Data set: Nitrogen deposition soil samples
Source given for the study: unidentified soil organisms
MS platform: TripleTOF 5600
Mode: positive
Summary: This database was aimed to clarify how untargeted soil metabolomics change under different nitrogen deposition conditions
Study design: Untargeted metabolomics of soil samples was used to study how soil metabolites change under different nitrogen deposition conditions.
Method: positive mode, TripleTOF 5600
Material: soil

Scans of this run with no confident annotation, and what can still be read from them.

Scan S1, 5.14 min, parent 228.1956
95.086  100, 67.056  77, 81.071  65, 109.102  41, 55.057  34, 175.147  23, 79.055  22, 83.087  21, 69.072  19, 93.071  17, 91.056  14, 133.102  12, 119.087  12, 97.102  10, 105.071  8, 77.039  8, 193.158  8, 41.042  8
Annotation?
The ion is C13H26NO2+. A better scan would help confirm this.

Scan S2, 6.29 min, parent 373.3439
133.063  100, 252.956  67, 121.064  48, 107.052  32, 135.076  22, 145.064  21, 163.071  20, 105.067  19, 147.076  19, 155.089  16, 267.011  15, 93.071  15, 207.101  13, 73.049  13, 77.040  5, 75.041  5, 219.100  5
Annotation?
Fragments with one fitting formula: 147.076 C5H11N2O3+, 93.071 C7H9+. No formula scored well. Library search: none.

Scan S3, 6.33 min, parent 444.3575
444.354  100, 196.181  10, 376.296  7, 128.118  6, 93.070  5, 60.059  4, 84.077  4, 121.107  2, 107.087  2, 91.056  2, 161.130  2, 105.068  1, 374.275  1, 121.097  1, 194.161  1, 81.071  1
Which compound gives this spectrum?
Neutral losses: C5H8 to 376.296. Fragments with one fitting formula: 93.070 C7H9+, 81.071 C6H9+. Candidate ion formulas, none certain: C27H46N3O2+ (score 0.19, explains 50%). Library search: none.
